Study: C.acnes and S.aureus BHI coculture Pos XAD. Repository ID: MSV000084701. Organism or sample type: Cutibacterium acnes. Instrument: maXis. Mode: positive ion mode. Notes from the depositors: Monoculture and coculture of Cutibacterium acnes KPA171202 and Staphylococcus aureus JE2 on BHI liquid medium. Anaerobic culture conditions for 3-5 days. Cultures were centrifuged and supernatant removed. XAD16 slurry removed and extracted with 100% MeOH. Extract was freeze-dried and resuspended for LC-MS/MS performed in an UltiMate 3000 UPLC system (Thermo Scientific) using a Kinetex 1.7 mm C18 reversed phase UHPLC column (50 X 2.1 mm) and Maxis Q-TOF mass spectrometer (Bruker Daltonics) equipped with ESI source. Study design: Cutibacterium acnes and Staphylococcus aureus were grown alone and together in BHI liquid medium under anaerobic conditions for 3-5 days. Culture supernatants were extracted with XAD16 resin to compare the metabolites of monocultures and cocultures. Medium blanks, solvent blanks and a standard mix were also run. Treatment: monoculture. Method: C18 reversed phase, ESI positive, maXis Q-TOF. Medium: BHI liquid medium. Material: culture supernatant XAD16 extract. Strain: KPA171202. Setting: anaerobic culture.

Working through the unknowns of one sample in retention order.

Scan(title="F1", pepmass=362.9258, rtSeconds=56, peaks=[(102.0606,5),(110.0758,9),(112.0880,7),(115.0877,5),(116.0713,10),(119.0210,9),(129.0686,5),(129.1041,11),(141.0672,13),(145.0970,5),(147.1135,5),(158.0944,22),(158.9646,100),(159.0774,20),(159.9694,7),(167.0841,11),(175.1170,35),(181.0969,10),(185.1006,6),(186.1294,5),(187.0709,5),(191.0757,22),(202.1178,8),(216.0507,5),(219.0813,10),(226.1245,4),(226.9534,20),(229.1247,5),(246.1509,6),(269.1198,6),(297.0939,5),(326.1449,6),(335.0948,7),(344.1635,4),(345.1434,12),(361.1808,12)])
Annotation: Likely salt cluster ion: C5HO6F6Na4+. This scan alone may not settle the call.

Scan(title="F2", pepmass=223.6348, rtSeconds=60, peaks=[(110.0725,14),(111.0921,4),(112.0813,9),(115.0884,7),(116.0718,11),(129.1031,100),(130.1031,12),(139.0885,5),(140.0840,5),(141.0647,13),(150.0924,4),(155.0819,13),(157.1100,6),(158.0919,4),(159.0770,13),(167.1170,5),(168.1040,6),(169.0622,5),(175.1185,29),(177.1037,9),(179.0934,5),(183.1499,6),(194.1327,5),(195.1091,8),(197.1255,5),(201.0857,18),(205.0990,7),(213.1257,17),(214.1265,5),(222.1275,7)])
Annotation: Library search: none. No formula scored well.

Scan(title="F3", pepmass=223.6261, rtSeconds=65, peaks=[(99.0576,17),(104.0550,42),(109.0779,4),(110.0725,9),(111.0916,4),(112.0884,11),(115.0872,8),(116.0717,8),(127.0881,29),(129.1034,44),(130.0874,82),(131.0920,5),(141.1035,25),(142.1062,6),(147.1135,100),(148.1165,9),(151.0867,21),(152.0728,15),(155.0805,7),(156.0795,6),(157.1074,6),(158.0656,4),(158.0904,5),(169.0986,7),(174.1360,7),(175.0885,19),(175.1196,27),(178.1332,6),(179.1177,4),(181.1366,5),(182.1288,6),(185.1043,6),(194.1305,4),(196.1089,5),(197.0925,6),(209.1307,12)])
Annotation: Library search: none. No formula scored well.

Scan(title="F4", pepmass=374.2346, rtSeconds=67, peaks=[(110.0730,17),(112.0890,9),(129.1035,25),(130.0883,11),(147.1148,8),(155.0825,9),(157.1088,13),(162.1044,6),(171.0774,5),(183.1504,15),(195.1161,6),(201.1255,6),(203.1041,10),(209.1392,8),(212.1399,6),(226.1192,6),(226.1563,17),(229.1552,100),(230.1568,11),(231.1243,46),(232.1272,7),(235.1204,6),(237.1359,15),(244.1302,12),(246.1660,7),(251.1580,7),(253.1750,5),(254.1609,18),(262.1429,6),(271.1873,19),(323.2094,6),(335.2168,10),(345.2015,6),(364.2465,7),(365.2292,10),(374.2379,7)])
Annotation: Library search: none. No formula scored well. Low-mass fragments fit 157.1088 C6H13N4O+, 129.1035 C6H13N2O+.

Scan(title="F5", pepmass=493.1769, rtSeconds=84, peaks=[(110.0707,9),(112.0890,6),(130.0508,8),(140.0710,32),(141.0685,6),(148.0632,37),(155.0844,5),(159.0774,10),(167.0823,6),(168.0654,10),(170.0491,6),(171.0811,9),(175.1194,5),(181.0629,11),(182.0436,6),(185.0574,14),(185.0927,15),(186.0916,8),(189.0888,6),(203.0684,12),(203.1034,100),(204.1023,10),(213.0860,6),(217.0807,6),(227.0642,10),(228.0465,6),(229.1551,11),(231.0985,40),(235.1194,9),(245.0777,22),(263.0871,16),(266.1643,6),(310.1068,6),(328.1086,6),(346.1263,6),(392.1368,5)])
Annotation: C18H29N4O12+; most likely C18H28N4O12 as [M+H]+. No structure assigned.
Annotated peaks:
  346.1263 C13H20N3O8+
  263.0871 C9H15N2O7+
  245.0777 C9H13N2O6+
  231.0985 C9H15N2O5+
  229.1551 C11H21N2O3+
  227.0642 C4H11N4O7+
  204.1023 C12H14NO2+
  203.1034 C8H15N2O4+
  189.0888 C7H13N2O4+
  186.0916 C12H12NO+
  185.0927 C8H13N2O3+
  185.0574 C7H9N2O4+
  175.1194 C6H15N4O2+
  171.0811 C12H11O+
  168.0654 C8H10NO3+
  167.0823 C8H11N2O2+
  159.0774 C6H11N2O3+
  148.0632 C8H8N2O+•
  140.0710 C7H10NO2+
  130.0508 C5H8NO3+
Ranked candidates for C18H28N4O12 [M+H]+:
  0.12 CC(O)C(N)C(=O)NC(CCC(=O)O)C(=O)NC(CC(=O)O)C(=O)NC(CCC(=O)O)C(=O)O (in silico)
  0.88 something else

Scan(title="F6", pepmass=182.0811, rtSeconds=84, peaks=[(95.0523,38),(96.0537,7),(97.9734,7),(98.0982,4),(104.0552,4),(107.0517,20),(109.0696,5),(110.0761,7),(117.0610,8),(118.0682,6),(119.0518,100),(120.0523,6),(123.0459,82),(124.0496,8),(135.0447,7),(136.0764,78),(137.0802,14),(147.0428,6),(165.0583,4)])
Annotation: Tentative composition C9H12NO3+. The call may need more than this one scan. Much of the strong signal is not assigned to this ion.

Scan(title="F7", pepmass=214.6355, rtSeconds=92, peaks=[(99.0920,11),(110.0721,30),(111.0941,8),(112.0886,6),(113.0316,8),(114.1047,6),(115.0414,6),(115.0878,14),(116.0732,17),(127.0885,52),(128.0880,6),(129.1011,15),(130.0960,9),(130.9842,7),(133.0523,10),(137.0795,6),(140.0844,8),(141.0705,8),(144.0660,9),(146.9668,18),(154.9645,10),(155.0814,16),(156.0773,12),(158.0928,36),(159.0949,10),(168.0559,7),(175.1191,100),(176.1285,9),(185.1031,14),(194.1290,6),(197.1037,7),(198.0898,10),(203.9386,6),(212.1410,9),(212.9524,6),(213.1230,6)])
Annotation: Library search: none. No formula scored well.

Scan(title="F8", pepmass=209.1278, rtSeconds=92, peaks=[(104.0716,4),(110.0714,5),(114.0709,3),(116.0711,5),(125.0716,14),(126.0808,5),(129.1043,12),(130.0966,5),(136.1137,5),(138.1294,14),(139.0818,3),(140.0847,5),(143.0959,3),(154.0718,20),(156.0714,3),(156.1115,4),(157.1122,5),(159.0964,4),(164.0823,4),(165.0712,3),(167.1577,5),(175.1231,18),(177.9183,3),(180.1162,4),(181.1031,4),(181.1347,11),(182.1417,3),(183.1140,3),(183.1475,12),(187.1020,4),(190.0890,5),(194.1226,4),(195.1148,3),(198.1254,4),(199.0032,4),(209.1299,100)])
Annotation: Tentative composition C11H17N2O2+. This scan alone may not settle the call.
